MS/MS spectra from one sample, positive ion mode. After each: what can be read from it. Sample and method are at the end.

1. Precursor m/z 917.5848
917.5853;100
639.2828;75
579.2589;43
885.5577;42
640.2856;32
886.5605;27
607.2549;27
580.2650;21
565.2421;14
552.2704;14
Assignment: Precursor loses CH4O to 885.5577. No formula scored well. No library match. Observed at 11.0 min.

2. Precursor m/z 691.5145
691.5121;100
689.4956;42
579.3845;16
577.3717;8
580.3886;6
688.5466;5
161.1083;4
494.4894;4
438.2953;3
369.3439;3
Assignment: No formula scored well. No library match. Observed at 10.7 min.

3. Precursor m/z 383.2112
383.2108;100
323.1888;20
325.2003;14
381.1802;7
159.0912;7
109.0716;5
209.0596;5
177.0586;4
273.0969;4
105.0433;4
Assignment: Precursor loses C2H4O2 to 323.1888. Fragments with one fitting formula: 159.0912 C10H11N2+. No formula scored well. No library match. Observed at 11.2 min.

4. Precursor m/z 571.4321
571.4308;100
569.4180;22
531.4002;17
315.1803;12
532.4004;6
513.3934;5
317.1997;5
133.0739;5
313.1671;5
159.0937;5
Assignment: Candidate ion formulas, none certain: C31H59N2O7+, score 0.10. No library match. Observed at 9.8 min.

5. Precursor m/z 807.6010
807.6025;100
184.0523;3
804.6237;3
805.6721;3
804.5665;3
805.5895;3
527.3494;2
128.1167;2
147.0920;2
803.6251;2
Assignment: No formula scored well. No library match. Observed at 10.4 min.

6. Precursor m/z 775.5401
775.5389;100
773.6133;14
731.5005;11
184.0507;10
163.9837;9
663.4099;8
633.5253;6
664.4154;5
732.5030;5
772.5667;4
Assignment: No formula scored well. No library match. Observed at 10.5 min.

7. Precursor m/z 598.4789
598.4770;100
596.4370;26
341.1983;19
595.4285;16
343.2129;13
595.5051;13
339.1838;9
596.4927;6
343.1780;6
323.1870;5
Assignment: No formula scored well. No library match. Observed at 9.9 min.

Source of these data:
Source: Sarcophyton trocheliophorum
Instrument: maXis
Method: C18 reverse phase, ESI positive, maXis
Material: soft coral crude extract
Extract: dichloromethane-methanol (1:1)
Latitude and longitude as deposited: 7.27 N, 134.53 E
Setting: Short Drop-Off
Title: Sarcophyton coral samples from Palau
Keywords: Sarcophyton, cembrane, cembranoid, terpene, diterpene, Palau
